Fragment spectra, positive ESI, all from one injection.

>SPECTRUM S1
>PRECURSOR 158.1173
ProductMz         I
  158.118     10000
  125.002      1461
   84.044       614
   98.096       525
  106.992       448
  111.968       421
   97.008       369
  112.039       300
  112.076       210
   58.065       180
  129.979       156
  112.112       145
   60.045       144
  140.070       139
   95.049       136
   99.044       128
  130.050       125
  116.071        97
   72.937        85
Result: The ion is C8H16NO2+. This scan alone may not settle the call. Eluted at 2.9 min.

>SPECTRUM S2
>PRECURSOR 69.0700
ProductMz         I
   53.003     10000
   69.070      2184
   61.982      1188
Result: Ion formula probably C5H9+. This scan alone may not settle the call. Eluted at 2.9 min.

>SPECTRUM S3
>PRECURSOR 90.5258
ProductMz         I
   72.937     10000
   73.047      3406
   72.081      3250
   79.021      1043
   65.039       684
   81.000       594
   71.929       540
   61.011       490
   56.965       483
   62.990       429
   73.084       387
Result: Formula: undetermined. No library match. Eluted at 2.9 min.

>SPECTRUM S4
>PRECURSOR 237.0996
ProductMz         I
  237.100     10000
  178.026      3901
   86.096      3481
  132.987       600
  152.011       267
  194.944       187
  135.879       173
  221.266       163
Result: Neutral losses: C3H9N to 178.026. Fragments with one fitting formula: 86.096 C5H12N+. Commonly read as 86.096 (leucine or isoleucine immonium), though other structures fit. Formula: undetermined. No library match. Eluted at 2.9 min.

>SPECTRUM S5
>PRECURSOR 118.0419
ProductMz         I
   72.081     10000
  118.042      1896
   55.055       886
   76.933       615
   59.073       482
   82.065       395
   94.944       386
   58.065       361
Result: Fragments with one fitting formula: 55.055 C4H7+. Formula: undetermined. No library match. Eluted at 2.9 min.

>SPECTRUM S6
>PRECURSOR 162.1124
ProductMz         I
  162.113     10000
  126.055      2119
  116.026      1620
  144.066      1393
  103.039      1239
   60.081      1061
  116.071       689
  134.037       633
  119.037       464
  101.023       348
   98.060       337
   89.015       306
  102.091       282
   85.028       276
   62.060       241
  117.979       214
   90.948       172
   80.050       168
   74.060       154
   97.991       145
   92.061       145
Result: The ion is C7H16NO3+. Eluted at 2.9 min.

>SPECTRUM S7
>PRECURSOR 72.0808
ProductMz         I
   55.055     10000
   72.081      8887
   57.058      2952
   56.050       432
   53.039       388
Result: The ion is C4H10N+. Eluted at 2.9 min.
Fragment ions: 55.055 C4H7+ | 56.050 C3H6N+ | 72.081 C4H10N+ (precursor)

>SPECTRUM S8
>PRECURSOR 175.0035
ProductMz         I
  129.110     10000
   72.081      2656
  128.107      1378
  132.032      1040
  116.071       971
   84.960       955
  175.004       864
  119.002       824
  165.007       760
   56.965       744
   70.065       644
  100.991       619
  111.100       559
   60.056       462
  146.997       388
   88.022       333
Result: Formula: undetermined. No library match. Eluted at 2.9 min.

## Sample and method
Organism: Homo sapiens
Material: cord serum
Method: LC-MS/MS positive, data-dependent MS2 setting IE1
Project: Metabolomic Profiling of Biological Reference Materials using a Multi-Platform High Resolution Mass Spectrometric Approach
